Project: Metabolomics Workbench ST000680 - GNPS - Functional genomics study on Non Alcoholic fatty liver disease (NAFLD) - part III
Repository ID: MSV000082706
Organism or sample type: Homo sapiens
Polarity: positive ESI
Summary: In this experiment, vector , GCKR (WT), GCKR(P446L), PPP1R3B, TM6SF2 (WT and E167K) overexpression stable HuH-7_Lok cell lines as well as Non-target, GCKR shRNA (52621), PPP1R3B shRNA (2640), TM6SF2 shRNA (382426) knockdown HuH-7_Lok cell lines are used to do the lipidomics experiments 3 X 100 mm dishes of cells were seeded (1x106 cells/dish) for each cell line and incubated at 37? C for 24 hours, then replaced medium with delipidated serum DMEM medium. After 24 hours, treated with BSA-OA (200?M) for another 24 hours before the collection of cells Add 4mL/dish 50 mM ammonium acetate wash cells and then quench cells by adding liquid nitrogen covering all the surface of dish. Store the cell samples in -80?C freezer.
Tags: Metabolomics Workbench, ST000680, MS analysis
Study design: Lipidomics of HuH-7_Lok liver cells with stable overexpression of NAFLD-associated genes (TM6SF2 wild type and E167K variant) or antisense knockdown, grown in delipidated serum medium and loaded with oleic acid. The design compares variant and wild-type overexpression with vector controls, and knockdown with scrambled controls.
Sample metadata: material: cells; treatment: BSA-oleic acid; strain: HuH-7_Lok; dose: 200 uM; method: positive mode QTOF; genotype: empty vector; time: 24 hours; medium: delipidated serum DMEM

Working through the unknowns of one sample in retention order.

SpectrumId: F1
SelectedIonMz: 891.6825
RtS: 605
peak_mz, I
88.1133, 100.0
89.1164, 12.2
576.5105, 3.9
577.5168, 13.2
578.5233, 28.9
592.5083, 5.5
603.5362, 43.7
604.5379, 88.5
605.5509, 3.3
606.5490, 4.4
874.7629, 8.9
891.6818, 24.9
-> Tentative composition C55H96KO6+. Another ion of the same compound would help confirm this. Estimated probability 0.74.
Peak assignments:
- 891.6818 C55H96KO6+ (precursor)
- 604.5379 C41H73K+•
- 603.5362 C39H71O4+
- 577.5168 C37H69O4+

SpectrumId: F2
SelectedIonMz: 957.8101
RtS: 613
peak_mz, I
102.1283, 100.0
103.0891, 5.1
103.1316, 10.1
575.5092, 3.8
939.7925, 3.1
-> Tentative composition C60H109O8+.

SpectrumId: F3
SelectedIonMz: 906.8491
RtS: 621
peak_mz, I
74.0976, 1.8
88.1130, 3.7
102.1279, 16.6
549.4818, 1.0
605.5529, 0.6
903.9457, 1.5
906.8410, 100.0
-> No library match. No confident formula. Low-mass fragments fit 102.1279 C6H16N+, 88.1130 C5H14N+.

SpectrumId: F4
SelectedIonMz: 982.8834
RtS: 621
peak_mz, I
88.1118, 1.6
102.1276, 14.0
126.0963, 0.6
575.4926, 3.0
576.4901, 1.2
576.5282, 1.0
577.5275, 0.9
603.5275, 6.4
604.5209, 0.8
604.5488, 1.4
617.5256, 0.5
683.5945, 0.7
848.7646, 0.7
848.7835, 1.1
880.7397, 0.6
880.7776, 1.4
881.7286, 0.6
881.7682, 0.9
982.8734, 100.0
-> Tentative composition C63H116NO6+. This scan alone may not settle the call. Estimated probability 0.78.
Peak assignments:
- 982.8734 C63H116NO6+ (precursor)
- 880.7776 C57H102NO5+
- 848.7835 C57H102NO3+
- 683.5945 C45H79O4+
- 604.5488 C35H74NO6+
- 575.4926 C36H65NO4+•

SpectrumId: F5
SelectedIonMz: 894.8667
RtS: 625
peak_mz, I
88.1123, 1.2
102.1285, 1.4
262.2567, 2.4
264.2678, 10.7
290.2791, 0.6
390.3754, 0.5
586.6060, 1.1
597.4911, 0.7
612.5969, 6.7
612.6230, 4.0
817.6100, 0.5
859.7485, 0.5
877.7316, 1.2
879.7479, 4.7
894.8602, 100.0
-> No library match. No confident formula. Low-mass fragments fit 102.1285 C6H16N+, 88.1123 C5H14N+.

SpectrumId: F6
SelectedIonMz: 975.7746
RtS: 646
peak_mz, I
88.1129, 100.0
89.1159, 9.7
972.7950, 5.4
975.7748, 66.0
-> Tentative composition C61H108KO6+. Another ion of the same compound would help confirm this.

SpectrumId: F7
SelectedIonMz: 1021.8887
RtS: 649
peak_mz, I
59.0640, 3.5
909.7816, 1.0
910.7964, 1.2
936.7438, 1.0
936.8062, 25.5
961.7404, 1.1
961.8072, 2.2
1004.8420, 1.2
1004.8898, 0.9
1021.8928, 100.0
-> Tentative composition C65H117N2O6+. Another ion of the same compound would help confirm this. Estimated probability 0.76.
Peak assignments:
- 1021.8928 C65H117N2O6+ (precursor)
- 936.8062 C60H106NO6+ (C5H11N lost)

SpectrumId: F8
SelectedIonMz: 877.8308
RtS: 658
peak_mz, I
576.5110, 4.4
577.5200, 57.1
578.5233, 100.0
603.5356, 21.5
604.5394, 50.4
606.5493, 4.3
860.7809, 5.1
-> Tentative composition C55H109N2O5+. Another ion of the same compound would help confirm this.

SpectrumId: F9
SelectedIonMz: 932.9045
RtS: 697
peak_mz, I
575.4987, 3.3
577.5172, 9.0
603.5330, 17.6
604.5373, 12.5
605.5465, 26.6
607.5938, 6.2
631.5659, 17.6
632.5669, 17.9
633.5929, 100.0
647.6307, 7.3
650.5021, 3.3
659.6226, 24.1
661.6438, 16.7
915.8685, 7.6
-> Tentative composition C60H118NO5+.
